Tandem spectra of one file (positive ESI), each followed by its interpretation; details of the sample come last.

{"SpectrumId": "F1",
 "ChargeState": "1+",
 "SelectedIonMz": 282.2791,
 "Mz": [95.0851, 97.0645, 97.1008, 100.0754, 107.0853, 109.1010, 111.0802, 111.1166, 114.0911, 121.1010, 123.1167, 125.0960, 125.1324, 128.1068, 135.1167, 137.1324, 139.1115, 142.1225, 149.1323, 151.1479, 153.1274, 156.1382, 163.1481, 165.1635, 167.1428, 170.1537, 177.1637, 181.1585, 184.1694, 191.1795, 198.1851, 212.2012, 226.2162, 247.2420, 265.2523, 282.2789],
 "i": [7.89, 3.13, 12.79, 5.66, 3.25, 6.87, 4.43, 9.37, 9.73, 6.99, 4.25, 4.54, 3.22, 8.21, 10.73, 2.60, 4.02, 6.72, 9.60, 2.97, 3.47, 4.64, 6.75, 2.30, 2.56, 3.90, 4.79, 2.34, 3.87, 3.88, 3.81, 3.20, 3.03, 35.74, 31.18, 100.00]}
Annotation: Tentatively the lipid FA 18:1 amide (C18H35NO, [M+H]+). (p = 0.61). Observed at 0.7 min.
Annotated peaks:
95.0851 = C7H11+
97.0645 = C6H9O+
97.1008 = C7H13+
100.0754 = C5H10NO+
107.0853 = C8H11+
109.1010 = C8H13+
111.0802 = C7H11O+
111.1166 = C8H15+
114.0911 = C6H12NO+
121.1010 = C9H13+
123.1167 = C9H15+
125.0960 = C8H13O+
125.1324 = C9H17+
128.1068 = C7H14NO+
135.1167 = C10H15+
137.1324 = C10H17+
139.1115 = C9H15O+
142.1225 = C8H16NO+
149.1323 = C11H17+
151.1479 = C11H19+
153.1274 = C10H17O+
156.1382 = C9H18NO+
165.1635 = C12H21+
167.1428 = C11H19O+
170.1537 = C10H20NO+
181.1585 = C12H21O+
184.1694 = C11H22NO+
198.1851 = C12H24NO+
212.2012 = C13H26NO+
226.2162 = C14H28NO+
247.2420 = C18H31+
265.2523 = C18H33O+
282.2789 = C18H36NO+ precursor

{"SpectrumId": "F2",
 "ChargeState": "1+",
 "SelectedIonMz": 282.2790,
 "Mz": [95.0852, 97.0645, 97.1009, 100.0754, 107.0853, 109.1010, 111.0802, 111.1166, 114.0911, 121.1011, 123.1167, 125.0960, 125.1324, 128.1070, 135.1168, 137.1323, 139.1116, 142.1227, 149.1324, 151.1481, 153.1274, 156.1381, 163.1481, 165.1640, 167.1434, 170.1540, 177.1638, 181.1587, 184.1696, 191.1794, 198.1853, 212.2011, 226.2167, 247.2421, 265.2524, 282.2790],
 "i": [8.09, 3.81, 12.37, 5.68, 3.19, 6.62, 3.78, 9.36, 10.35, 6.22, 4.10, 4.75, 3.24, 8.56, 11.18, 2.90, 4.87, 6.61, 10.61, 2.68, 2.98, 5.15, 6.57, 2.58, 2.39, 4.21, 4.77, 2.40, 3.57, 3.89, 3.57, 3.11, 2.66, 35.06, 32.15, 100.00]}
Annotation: Tentatively the lipid FA 18:1 amide (C18H35NO, [M+H]+). (p = 0.61). Observed at 2.0 min.
Annotated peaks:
95.0852 = C7H11+
97.0645 = C6H9O+
97.1009 = C7H13+
100.0754 = C5H10NO+
107.0853 = C8H11+
109.1010 = C8H13+
111.0802 = C7H11O+
111.1166 = C8H15+
114.0911 = C6H12NO+
121.1011 = C9H13+
123.1167 = C9H15+
125.0960 = C8H13O+
125.1324 = C9H17+
128.1070 = C7H14NO+
135.1168 = C10H15+
137.1323 = C10H17+
139.1116 = C9H15O+
142.1227 = C8H16NO+
149.1324 = C11H17+
151.1481 = C11H19+
153.1274 = C10H17O+
156.1381 = C9H18NO+
165.1640 = C12H21+
167.1434 = C11H19O+
170.1540 = C10H20NO+
181.1587 = C12H21O+
184.1696 = C11H22NO+
198.1853 = C12H24NO+
212.2011 = C13H26NO+
226.2167 = C14H28NO+
247.2421 = C18H31+
265.2524 = C18H33O+
282.2790 = C18H36NO+ precursor

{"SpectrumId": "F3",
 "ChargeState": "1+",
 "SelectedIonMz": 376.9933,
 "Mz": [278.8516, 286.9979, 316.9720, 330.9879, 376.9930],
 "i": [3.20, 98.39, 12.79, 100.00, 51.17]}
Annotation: Precursor loses CH2O2 to 330.9879, C2H4O2 to 316.9720. Tentative formulas, best first: C9H14O12PS+, score 0.45. Observed at 2.1 min.

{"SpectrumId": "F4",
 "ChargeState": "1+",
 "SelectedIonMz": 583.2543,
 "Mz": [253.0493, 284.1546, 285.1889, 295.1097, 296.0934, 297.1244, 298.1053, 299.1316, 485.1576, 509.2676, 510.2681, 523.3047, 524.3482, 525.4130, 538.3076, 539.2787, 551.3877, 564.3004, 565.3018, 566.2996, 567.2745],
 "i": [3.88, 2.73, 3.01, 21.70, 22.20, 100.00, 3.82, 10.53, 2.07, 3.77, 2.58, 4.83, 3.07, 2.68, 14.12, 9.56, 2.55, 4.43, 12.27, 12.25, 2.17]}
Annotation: Tentative composition C33H35N4O6+. Observed at 2.4 min.

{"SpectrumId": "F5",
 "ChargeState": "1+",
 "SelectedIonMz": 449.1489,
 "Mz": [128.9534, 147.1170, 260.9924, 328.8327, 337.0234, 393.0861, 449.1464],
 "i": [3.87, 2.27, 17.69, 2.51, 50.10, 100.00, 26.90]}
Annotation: Precursor loses C4H8 to 393.0861. Tentative formulas, best first: C20H25N4O6S+, score 0.13. Observed at 2.9 min.

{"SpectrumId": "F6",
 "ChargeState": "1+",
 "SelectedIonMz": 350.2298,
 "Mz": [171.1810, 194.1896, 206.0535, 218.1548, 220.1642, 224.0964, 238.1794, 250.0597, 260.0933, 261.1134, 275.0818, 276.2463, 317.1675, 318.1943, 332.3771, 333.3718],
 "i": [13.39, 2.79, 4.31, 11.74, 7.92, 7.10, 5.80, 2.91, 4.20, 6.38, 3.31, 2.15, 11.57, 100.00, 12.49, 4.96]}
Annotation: Tentative composition C18H33NNaO4+. Another ion of the same compound would help confirm this. Much of the strong signal is not assigned to this ion. Observed at 3.2 min.

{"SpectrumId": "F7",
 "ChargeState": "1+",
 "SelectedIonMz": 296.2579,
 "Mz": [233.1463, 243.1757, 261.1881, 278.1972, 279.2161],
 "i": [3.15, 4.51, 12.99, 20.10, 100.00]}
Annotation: Tentative composition C18H34NO2+. Much of the strong signal is not assigned to this ion. Observed at 3.4 min.

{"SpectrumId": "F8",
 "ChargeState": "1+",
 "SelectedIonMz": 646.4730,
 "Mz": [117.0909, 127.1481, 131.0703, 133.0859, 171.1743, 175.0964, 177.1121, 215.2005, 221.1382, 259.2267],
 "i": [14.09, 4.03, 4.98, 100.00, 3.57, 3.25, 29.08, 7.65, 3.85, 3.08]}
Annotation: Tentatively CCCCCCCCCOCCOCCOCCOCCOCCOCCOCCOCCOCCOCCOCCO (C31H64O12, [M+NH4]+). (p = 0.61). Observed at 4.9 min.
Ranked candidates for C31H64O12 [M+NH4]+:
CCCCCCCCCOCCOCCOCCOCCOCCOCCOCCOCCOCCOCCOCCO (0.61)
not listed (0.39)
Annotated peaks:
117.0909 = C6H13O2+
127.1481 = C9H19+
131.0703 = C6H11O3+
133.0859 = C6H13O3+
177.1121 = C8H17O4+
215.2005 = C13H27O2+

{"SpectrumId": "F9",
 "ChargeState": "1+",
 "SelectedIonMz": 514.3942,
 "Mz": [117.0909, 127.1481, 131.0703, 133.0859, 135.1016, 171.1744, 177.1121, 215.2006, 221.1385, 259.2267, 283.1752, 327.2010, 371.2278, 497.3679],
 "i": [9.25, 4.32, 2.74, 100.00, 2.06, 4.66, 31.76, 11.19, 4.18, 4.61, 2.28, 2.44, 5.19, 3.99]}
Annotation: Tentatively CCCCCCCCCOCCOCCOCCOCCOCCOCCOCCOCCO (C25H52O9, [M+NH4]+). (p = 0.56). Observed at 5.1 min.
Ranked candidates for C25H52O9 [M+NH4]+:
CCCCCCCCCOCCOCCOCCOCCOCCOCCOCCOCCO (0.56)
not listed (0.44)
Annotated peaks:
117.0909 = C6H13O2+
127.1481 = C9H19+
133.0859 = C6H13O3+
171.1744 = C11H23O+
177.1121 = C8H17O4+
215.2006 = C13H27O2+
221.1385 = C10H21O5+
259.2267 = C15H31O3+
371.2278 = C16H35O9+

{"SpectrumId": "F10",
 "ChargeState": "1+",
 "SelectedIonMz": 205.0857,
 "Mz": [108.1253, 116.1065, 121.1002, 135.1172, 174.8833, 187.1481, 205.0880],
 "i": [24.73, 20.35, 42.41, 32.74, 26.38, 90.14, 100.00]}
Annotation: Tentative composition C12H13O3+. A better scan would help confirm this. Observed at 5.3 min.

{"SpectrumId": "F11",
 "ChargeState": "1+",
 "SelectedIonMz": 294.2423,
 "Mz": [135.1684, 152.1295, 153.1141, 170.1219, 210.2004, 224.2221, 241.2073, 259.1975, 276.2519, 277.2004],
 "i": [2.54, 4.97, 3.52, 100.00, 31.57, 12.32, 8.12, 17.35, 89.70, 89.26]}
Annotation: The ion is C18H32NO2+. A better scan would help confirm this. Much of the strong signal is not assigned to this ion. Observed at 5.4 min.

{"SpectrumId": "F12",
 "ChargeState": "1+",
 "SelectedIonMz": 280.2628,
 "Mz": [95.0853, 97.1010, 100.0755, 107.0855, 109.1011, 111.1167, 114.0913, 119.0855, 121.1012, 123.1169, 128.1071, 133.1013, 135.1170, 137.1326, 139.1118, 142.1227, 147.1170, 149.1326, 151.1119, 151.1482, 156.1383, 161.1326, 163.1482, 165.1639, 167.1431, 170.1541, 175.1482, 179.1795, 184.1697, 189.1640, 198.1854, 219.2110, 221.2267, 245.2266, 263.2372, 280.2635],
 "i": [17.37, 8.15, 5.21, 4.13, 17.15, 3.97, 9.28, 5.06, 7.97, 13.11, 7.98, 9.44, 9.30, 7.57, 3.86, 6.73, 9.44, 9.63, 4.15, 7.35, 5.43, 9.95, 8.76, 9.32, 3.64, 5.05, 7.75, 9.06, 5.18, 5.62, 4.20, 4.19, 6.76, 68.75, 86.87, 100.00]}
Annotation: Likely the lipid FA 18:2 amide (C18H33NO, [M+H]+). (p = 0.70). Observed at 5.4 min.
Annotated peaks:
95.0853 = C7H11+
97.1010 = C7H13+
100.0755 = C5H10NO+
107.0855 = C8H11+
109.1011 = C8H13+
111.1167 = C8H15+
114.0913 = C6H12NO+
119.0855 = C9H11+
121.1012 = C9H13+
123.1169 = C9H15+
128.1071 = C7H14NO+
133.1013 = C10H13+
135.1170 = C10H15+
137.1326 = C10H17+
139.1118 = C9H15O+
142.1227 = C8H16NO+
147.1170 = C11H15+
149.1326 = C11H17+
151.1119 = C10H15O+
151.1482 = C11H19+
156.1383 = C9H18NO+
163.1482 = C12H19+
165.1639 = C12H21+
167.1431 = C11H19O+
170.1541 = C10H20NO+
179.1795 = C13H23+
184.1697 = C11H22NO+
198.1854 = C12H24NO+
219.2110 = C16H27+
221.2267 = C16H29+
245.2266 = C18H29+
263.2372 = C18H31O+
280.2635 = C18H34NO+ precursor

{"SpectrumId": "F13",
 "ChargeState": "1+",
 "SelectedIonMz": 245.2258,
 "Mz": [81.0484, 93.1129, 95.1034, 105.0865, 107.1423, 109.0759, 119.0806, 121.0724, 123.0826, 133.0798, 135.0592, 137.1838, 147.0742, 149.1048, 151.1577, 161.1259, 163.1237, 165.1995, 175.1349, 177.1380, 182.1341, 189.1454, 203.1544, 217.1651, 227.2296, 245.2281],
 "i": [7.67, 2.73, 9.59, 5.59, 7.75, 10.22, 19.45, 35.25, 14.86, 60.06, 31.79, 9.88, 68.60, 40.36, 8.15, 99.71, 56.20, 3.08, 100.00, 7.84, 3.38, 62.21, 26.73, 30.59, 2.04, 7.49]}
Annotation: Tentative composition C18H29+. Possibly formed in the source. Much of the strong signal is not assigned to this ion. Observed at 6.0 min.

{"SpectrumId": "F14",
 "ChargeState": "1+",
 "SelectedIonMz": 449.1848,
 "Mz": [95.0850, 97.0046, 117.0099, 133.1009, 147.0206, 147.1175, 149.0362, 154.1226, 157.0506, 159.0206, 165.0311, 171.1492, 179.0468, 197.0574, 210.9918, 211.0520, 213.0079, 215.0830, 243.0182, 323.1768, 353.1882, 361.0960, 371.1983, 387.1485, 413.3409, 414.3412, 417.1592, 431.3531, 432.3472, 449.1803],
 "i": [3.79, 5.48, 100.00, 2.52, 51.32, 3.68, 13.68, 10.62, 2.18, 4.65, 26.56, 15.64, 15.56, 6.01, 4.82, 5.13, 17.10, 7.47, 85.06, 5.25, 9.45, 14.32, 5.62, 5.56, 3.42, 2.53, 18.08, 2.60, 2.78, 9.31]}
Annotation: Tentative composition C20H35O7P2+. (p = 0.58). Observed at 6.5 min.
Annotated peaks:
97.0046 = CH6O3P+
147.0206 = C5H8O3P+
149.0362 = C5H10O3P+
159.0206 = C6H8O3P+
165.0311 = C5H10O4P+
179.0468 = C6H12O4P+
210.9918 = C5H9O5P2+
211.0520 = C10H12O3P+
213.0079 = C5H11O5P2+
215.0830 = C10H16O3P+
243.0182 = C6H13O6P2+
323.1768 = C18H28O3P+
353.1882 = C19H30O4P+
361.0960 = C15H23O6P2+
387.1485 = C18H29O5P2+
417.1592 = C19H31O6P2+
449.1803 = C20H35O7P2+ precursor

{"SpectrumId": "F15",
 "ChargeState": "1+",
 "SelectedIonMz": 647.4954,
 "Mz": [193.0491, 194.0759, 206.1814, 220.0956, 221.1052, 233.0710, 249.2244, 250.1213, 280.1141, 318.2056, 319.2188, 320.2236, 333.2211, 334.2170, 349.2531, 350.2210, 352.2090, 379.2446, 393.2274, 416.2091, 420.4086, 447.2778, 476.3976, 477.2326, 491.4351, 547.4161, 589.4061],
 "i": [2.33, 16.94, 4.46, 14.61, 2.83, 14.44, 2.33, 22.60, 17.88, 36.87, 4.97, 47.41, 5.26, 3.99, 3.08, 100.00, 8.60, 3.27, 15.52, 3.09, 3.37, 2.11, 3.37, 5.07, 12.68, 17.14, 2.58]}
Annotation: Likely formula C36H68N2O6 ([M+Na]+, ion C36H68N2NaO6+). A better scan would help confirm this. (p = 0.71). Observed at 7.0 min.
Annotated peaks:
318.2056 = C19H28NO3+
320.2236 = C22H28N2+•
333.2211 = C24H29O+
352.2090 = C17H31NNaO5+
491.4351 = C34H55N2+

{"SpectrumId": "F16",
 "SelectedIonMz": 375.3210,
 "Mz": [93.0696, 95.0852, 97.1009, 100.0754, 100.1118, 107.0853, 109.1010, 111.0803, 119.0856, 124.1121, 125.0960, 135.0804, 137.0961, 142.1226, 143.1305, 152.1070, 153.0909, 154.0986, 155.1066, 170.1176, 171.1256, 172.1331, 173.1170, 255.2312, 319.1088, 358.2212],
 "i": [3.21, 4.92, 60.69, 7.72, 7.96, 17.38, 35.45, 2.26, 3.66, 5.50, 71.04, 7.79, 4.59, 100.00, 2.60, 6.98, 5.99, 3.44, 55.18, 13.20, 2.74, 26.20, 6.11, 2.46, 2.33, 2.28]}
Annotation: Tentative formulas, best first: C20H43N2O4+, score 0.68. If C20H43N2O4+: fragments: 173.1170 C9H17O3+, 172.1331 C9H18NO2+, 170.1176 C9H16NO2+, 155.1066 C9H15O2+, 153.0909 C9H13O2+, 152.1070 C9H14NO+, 142.1226 C8H16NO+, 137.0961 C9H13O+, 135.0804 C9H11O+, 125.0960 C8H13O+, 124.1121 C8H14N+, 109.1010 C8H13+, 107.0853 C8H11+, 100.1118 C6H14N+, 100.0754 C5H10NO+, 97.1009 C7H13+, 95.0852 C7H11+. Observed at 7.1 min.

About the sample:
Organism: Homo sapiens
Preparation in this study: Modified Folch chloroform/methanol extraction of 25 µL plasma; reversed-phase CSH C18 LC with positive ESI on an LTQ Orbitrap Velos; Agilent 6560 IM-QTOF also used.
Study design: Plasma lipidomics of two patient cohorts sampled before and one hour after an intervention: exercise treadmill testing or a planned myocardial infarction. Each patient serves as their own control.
Material: plasma
Method: LC-MS positive mode, Orbitrap Velos, CSH column
Extract: modified Folch chloroform/methanol
Study: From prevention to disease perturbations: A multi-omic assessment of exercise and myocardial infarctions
